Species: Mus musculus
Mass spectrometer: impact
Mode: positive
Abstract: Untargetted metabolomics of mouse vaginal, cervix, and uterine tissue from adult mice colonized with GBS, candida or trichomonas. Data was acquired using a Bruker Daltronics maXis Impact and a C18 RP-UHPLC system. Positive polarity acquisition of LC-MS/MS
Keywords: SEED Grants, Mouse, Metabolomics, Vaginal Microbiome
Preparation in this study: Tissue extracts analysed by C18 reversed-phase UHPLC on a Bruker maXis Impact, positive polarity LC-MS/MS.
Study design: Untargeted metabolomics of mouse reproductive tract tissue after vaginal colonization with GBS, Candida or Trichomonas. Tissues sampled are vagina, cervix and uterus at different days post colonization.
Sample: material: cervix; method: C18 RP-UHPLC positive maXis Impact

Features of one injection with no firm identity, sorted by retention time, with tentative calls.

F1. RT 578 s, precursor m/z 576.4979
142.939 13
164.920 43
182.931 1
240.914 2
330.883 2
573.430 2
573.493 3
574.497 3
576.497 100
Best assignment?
Ion formula C34H67NNaO4+; adduct and structure open. This ion alone may not settle the call.

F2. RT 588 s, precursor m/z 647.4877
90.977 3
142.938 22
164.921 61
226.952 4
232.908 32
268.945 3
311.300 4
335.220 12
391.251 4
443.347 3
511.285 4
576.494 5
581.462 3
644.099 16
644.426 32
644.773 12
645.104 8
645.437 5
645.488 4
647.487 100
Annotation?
Ion formula probably C37H68NaO7+. This scan alone may not settle the call. Much of the strong signal is not assigned to this ion.

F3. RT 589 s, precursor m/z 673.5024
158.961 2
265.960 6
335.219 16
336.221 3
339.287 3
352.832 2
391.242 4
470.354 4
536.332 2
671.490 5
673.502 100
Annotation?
Ion formula probably C39H70NaO7+. This scan alone may not settle the call.

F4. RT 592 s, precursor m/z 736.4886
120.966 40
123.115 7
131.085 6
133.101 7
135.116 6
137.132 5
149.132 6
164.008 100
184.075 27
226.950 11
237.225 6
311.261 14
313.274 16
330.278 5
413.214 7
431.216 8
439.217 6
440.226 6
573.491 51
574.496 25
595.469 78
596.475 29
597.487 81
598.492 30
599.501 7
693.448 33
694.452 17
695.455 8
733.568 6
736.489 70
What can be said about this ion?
Ion formula C39H72NNaO8P+; adduct and structure open. Likely class: Glycerophospholipids. This scan alone may not settle the call.
Peak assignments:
  131.085 C10H11+
  133.101 C10H13+
  135.116 C10H15+
  137.132 C10H17+
  149.132 C11H17+
  164.008 C2H8NNaO4P+
  184.075 C12H10NO+
  311.261 C22H33N+•
  313.274 C19H37O3+
  330.278 C20H37NNaO+
  431.216 C19H37NaO7P+
  573.491 C37H65O4+ (C2H7NNaO4P lost)
  595.469 C37H64NaO4+ (C2H8NO4P lost)
  599.501 C37H68NaO4+ (C2H4NO4P lost)
  693.448 C37H67NaO8P+ (C2H5N lost)
  736.489 C39H72NNaO8P+ (precursor)

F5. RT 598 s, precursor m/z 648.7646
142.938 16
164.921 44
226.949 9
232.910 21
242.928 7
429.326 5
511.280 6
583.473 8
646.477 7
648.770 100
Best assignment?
Reads as inorganic or metal-containing ion.

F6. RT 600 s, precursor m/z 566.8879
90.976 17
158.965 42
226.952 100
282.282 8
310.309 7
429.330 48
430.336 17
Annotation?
Reads as inorganic or metal-containing ion.

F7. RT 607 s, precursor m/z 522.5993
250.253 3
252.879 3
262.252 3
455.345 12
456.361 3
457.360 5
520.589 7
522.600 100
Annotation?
Ion formula C36H76N+; adduct and structure open. This scan alone may not settle the call.

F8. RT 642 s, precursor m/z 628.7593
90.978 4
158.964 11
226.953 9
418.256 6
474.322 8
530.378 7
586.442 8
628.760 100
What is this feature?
Reads as inorganic or metal-containing ion. This scan alone may not settle the call.

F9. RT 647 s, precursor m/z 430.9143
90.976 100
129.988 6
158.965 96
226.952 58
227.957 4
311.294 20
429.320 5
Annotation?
Likely salt cluster ion: C6H6O12Na7+.

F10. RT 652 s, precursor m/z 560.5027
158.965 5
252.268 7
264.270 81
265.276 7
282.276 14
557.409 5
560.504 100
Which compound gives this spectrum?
Likely the lipid Cer 34:1;O2 (C34H67NO3, [M+Na]+). This ion alone may not settle the call.
Peak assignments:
  252.268 C17H34N+
  264.270 C18H34N+
  560.504 C34H67NNaO3+ (precursor)

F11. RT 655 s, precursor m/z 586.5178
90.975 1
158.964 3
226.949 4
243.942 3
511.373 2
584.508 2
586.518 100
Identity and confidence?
Ion formula C36H69NNaO3+; adduct and structure open. This ion alone may not settle the call.

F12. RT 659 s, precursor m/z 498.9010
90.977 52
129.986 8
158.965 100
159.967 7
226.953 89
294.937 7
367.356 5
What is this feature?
Likely salt cluster ion: C7H3O10F6Na6+.

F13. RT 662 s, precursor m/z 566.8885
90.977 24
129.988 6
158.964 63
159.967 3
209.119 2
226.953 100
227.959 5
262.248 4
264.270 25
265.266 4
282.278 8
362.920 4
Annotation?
Reads as inorganic or metal-containing ion.

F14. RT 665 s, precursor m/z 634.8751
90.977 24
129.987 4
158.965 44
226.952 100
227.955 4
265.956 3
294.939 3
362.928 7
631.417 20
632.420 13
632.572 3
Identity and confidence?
Reads as inorganic or metal-containing ion.

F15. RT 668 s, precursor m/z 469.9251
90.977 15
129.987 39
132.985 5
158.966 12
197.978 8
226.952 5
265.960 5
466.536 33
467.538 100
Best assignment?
Reads as inorganic or metal-containing ion.

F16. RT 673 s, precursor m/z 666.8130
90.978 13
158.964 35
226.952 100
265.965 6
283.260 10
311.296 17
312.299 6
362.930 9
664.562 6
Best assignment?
Reads as inorganic or metal-containing ion.
